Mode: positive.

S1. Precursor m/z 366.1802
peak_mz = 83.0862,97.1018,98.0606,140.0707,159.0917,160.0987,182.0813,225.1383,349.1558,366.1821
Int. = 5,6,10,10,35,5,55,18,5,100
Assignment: Ranked ion formulas (unconfirmed): C13H28N5O5S+ (77% of fragment height). The first would be C13H27N5O5S as [M+H]+. Under C13H28N5O5S+: fragment formulas: 349.1558 C13H25N4O5S+, 225.1383 C7H21N4O2S+, 182.0813 C9H12NO3+, 159.0917 C10H11N2+, 140.0707 C7H10NO2+, 98.0606 C5H8NO+, 97.1018 C7H13+, 83.0862 C6H11+. It comes off at 904 s.

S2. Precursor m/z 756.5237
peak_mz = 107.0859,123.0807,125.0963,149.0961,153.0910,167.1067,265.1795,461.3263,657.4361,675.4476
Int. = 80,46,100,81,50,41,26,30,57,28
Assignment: Tentatively COCC1(O)OC(C2CC(C)C(C3(C)CCC(C4(C)CC(C)C5(OC(CC6CCC(C)C(C(C)C(=O)O)O6)CC(OC)C5C)O4)O3)O2)C(C)CC1C or a related isomer (C41H70O11, [M+NH4]+). (p = 0.52). It comes off at 906 s.
Peak assignments: 107.0859: C8H11+; 123.0807: C8H11O+; 125.0963: C8H13O+; 149.0961: C10H13O+; 153.0910: C9H13O2+; 167.1067: C10H15O2+; 265.1795: C16H25O3+; 461.3263: C28H45O5+; 657.4361: C39H61O8+ (C2H13NO3 lost); 675.4476: C39H63O9+ (C2H11NO2 lost)

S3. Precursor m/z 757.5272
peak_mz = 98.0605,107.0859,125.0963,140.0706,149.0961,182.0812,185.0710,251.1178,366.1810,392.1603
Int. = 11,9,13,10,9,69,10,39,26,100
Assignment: Tentative composition C41H74NO11+. The selected precursor is its M+1 isotope peak. It comes off at 906 s.

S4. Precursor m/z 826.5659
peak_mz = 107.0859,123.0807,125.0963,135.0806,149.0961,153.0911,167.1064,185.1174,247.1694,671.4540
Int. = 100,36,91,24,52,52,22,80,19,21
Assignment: Tentatively COC1CC(CC2CCC(C)C(C(C)C(=O)O)O2)OC2(OC(C)(C3CCC(C)(C4OC(C5OC(COC(=O)C(C)C)(OC)C(C)CC5C)CC4C)O3)CC2C)C1C or a related isomer (C45H76O12, [M+NH4]+). (p = 0.51). It comes off at 907 s.
Peak assignments: 107.0859: C8H11+; 123.0807: C8H11O+; 125.0963: C8H13O+; 135.0806: C9H11O+; 149.0961: C10H13O+; 153.0911: C9H13O2+; 167.1064: C10H15O2+; 185.1174: C10H17O3+; 247.1694: C16H23O2+
Possible structures for C45H76O12 [M+NH4]+ (probability): 0.18 COC1CC(CC2CCC(C)C(C(C)C(=O)O)O2)OC2(OC(C)(C3CCC(C)(C4OC(C5OC(COC(=O)C(C)C)(OC)C(C)CC5C)CC4C)O3)CC2C)C1C; 0.03 COC(=O)C(C)C1OC(CC2CC(OC)C(C)C3(O2)OC(C)(C2CCC(C)(C4OC(C5OC(O)(COC(=O)C(C)C)C(C)CC5C)CC4C)O2)CC3C)CCC1C (in silico); 0.79 other

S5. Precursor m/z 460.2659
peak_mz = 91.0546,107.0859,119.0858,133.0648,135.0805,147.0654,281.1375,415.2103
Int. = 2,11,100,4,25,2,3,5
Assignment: Ranked ion formulas (unconfirmed): C19H43NO9P+ (78% of fragment height). By mass alone: 135.0805 C9H11O+, 119.0858 C9H11+, 107.0859 C8H11+. It comes off at 908 s.

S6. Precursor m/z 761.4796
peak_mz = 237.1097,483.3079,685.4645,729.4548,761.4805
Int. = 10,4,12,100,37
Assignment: Tentatively COC1CC(CC2CCC(C)C(C(C)C(=O)O)O2)OC2(OC(C)(C3CCC(C)(C4OC(C5OC(CO)(OC)C(C)CC5C)CC4C)O3)CC2C)C1C or a related isomer (C41H70O11, [M+Na]+). (p = 0.51). It comes off at 908 s.
Peak assignments: 237.1097: C11H18NaO4+; 685.4645: C39H66NaO8+ (C2H4O3 lost); 729.4548: C40H66NaO10+ (CH4O lost); 761.4805: C41H70NaO11+ precursor
Possible structures for C41H70O11 [M+Na]+ (probability): 0.09 COC1CC(CC2CCC(C)C(C(C)C(=O)O)O2)OC2(OC(C)(C3CCC(C)(C4OC(C5OC(CO)(OC)C(C)CC5C)CC4C)O3)CC2C)C1C; 0.04 COC1CC(CC2CCC(C)C(C(C)C(=O)O)O2)OC2(OC(C)(C3CCC(C)(C4OC(C5OC(OC)(OC)C(C)CC5C)CC4C)O3)CC2C)C1C (in silico); 0.87 other

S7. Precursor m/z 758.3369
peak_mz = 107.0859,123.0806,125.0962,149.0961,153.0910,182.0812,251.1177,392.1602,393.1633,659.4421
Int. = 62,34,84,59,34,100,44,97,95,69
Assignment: By mass alone: 149.0961 C10H13O+, 125.0962 C8H13O+, 123.0806 C8H11O+, 107.0859 C8H11+. It comes off at 909 s.

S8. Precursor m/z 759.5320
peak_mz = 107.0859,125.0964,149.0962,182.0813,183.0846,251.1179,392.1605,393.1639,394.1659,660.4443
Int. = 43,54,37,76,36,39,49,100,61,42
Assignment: By mass alone: 149.0962 C10H13O+, 125.0964 C8H13O+, 107.0859 C8H11+. It comes off at 911 s.

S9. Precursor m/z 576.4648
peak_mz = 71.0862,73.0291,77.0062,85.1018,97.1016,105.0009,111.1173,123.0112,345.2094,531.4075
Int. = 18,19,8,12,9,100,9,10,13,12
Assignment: Ion C32H66NO5S+, likely [M+NH4]+ of C32H62O5S; structure open. Likely class: Carboxylic acids and derivatives. (p = 0.89). It comes off at 914 s.
Peak assignments: 71.0862: C5H11+; 73.0291: C3H5O2+; 77.0062: C2H5OS+; 85.1018: C6H13+; 97.1016: C7H13+; 105.0009: C3H5O2S+; 111.1173: C8H15+; 123.0112: C3H7O3S+; 531.4075: C30H59O5S+ (C2H7N lost)
Possible structures for C32H62O5S [M+NH4]+ (probability): 0.20 CCCCCCCCCCCCCCOC(=O)CCS(=O)CCC(=O)OCCCCCCCCCCCC (in silico); 0.80 other

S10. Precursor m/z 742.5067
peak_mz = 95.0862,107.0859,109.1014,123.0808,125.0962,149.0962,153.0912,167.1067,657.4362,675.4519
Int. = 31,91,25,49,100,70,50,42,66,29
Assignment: [M+NH4]+ of C40H68O11; best candidate, uncertain: Nigericin, COC1CC(CC2CCC(C)C(C(C)C(=O)O)O2)OC2(OC(C)(C3CCC(C)(C4OC(C5OC(O)(CO)C(C)CC5C)CC4C)O3)CC2C)C1C. (p = 0.53). It comes off at 914 s.
Peak assignments: 95.0862: C7H11+; 107.0859: C8H11+; 109.1014: C8H13+; 123.0808: C8H11O+; 125.0962: C8H13O+; 149.0962: C10H13O+; 153.0912: C9H13O2+; 167.1067: C10H15O2+; 657.4362: C39H61O8+ (CH11NO3 lost)
Possible structures for C40H68O11 [M+NH4]+ (probability): 0.53 Nigericin, COC1CC(CC2CCC(C)C(C(C)C(=O)O)O2)OC2(OC(C)(C3CCC(C)(C4OC(C5OC(O)(CO)C(C)CC5C)CC4C)O3)CC2C)C1C; 0.12 Abierixin, COC1CC(CC(O)CCC(C)C=C(C)C(=O)O)OC2(OC(C)(C3CCC(C)(C4OC(C5OC(O)(CO)C(C)CC5C)CC4C)O3)CC2C)C1C; 0.04 CC1CC(C)C(O)(CO)OC1C1CC(C)C(C2(C)CCC(C3(C)CC(C)C4(OC(CC5CCC(C)C(C(C)C(=O)O)O5)CC(CO)C4C)O3)O2)O1; 0.31 other

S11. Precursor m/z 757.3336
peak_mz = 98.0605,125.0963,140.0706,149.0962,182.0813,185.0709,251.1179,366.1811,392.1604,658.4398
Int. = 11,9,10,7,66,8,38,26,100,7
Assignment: Ranked ion formulas (unconfirmed): C30H53N4O18+ (93% of fragment height). By mass alone: 149.0962 C10H13O+, 140.0706 C7H10NO2+, 125.0963 C8H13O+, 98.0605 C5H8NO+. It comes off at 916 s.

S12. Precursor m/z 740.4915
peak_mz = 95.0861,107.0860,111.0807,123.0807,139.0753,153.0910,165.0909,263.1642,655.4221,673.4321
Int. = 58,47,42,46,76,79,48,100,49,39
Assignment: Ion C40H70NO11+, likely [M+NH4]+ of C40H66O11; structure open. (p = 0.89). It comes off at 919 s.
Peak assignments: 95.0861: C7H11+; 107.0860: C8H11+; 111.0807: C7H11O+; 123.0807: C8H11O+; 139.0753: C8H11O2+; 153.0910: C9H13O2+; 165.0909: C10H13O2+; 263.1642: C16H23O3+; 655.4221: C39H59O8+ (CH11NO3 lost); 673.4321: C39H61O9+ (CH9NO2 lost)

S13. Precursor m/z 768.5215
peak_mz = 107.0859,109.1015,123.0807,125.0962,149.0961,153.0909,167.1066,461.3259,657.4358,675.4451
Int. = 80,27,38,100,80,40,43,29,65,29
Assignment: By mass alone: 149.0961 C10H13O+, 125.0962 C8H13O+, 123.0807 C8H11O+, 109.1015 C8H13+, 107.0859 C8H11+. It comes off at 923 s.

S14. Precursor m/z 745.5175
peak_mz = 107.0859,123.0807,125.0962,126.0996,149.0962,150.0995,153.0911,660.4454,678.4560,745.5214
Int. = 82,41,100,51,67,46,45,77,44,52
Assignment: Tentative composition C39H73N2O11+. Another ion of the same compound would help confirm this. (p = 0.64). It comes off at 925 s.
Peak assignments: 107.0859: C8H11+; 123.0807: C8H11O+; 125.0962: C8H13O+; 149.0962: C10H13O+; 153.0911: C9H13O2+; 660.4454: C35H64O11+•; 745.5214: C39H73N2O11+ precursor

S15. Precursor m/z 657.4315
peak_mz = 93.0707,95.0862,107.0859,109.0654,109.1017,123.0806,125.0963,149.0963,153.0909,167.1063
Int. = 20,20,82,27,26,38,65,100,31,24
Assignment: By mass alone: 149.0963 C10H13O+, 125.0963 C8H13O+, 123.0806 C8H11O+, 109.1017 C8H13+, 109.0654 C7H9O+, 107.0859 C8H11+. It comes off at 926 s.

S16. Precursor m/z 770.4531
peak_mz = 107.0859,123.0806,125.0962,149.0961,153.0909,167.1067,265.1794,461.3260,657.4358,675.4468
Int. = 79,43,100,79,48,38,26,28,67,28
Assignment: By mass alone: 149.0961 C10H13O+, 125.0962 C8H13O+, 123.0806 C8H11O+, 107.0859 C8H11+. It comes off at 927 s.

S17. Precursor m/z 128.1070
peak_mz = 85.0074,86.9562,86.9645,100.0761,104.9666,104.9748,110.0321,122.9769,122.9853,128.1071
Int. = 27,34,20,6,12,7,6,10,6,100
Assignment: Tentative composition C7H14NO+. It comes off at 930 s.

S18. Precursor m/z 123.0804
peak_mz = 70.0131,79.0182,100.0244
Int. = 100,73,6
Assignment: Ion C8H11O+, likely [M+H]+ of C8H10O; structure open. Some main peaks are unassigned, so the spectrum may be mixed. It comes off at 931 s.

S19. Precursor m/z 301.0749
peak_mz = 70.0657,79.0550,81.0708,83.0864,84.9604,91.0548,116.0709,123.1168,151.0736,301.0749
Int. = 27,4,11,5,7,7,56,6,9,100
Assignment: Ranked ion formulas (unconfirmed): C8H14N4NaO7+ (55% of fragment height). By mass alone: 123.1168 C9H15+, 91.0548 C7H7+, 70.0657 C4H8N+. Often a marker: 70.0657 (proline immonium); isomers are possible. It comes off at 934 s.

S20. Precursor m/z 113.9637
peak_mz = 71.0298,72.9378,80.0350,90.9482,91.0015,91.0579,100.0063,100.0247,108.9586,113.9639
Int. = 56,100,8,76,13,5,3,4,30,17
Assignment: Reads as iron adduct ion (FeC2H4NO+). (p = 0.97). It comes off at 935 s.

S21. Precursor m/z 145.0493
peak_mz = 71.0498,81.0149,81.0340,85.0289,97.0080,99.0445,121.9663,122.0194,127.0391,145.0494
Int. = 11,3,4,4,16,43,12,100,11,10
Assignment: Ion formula C6H9O4+; adduct and structure open. Some main peaks are unassigned, so the spectrum may be mixed. It comes off at 935 s.

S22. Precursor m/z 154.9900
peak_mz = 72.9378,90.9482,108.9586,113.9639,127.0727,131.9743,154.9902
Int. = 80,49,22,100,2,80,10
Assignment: Likely inorganic or metal-containing ion. (p = 0.80). It comes off at 936 s.

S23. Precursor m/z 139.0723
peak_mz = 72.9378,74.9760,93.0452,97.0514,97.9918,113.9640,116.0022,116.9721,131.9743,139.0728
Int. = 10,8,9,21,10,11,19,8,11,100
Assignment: By mass alone: 97.0514 C3H5N4+. It comes off at 937 s.

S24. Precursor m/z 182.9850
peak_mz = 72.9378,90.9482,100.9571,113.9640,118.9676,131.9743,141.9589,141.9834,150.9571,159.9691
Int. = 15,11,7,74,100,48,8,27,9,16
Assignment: Likely inorganic or metal-containing ion. (p = 0.80). It comes off at 937 s.

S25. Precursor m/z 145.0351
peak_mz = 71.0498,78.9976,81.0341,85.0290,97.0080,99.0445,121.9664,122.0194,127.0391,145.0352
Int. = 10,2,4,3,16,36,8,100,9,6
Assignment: Unknown. It comes off at 938 s.

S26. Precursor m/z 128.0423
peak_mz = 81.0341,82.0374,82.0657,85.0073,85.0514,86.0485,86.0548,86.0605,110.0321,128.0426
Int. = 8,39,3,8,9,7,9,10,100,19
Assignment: Ion formula C6H7O3+; adduct and structure open. The selected precursor is its M+1 isotope peak. It comes off at 939 s.

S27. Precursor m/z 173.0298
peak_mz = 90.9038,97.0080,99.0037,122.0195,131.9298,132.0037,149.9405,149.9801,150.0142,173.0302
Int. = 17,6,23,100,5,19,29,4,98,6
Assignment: Likely inorganic or metal-containing ion. A better scan would help confirm this. (p = 0.74). It comes off at 940 s.

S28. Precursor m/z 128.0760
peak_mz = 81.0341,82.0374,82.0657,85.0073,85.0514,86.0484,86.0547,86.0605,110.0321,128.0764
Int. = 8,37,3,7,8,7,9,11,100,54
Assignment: No annotation. It comes off at 941 s.

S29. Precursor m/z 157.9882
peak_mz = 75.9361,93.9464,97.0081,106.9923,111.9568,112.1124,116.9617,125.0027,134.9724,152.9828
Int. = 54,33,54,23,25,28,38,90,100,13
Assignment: Likely inorganic or metal-containing ion. (p = 0.80). It comes off at 942 s.

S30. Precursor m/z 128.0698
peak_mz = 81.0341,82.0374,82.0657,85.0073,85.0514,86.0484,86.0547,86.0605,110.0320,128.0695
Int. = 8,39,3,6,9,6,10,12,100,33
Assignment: Neutral losses: C2H2O to 86.0605. By mass alone: 86.0605 C4H8NO+, 81.0341 C5H5O+. It comes off at 943 s.

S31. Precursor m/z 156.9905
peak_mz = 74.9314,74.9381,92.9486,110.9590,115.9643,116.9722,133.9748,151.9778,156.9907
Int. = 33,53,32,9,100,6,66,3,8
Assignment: Likely inorganic or metal-containing ion. (p = 0.80). It comes off at 943 s.

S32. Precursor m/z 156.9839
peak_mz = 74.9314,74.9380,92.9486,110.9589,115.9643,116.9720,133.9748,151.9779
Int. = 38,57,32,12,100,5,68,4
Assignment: Likely inorganic or metal-containing ion. (p = 0.80). It comes off at 944 s.

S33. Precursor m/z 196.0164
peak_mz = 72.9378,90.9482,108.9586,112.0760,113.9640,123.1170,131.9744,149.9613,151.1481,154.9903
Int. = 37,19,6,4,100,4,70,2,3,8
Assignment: Likely inorganic or metal-containing ion. (p = 0.80). It comes off at 945 s.

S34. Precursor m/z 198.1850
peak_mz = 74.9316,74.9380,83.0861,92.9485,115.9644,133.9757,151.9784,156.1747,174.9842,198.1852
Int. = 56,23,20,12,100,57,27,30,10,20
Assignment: Ion formula C12H24NO+; adduct and structure open. A better scan would help confirm this. Some main peaks are unassigned, so the spectrum may be mixed. It comes off at 945 s.

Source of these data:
Mass spectrometer: Q Exactive
Run type: blank
Title: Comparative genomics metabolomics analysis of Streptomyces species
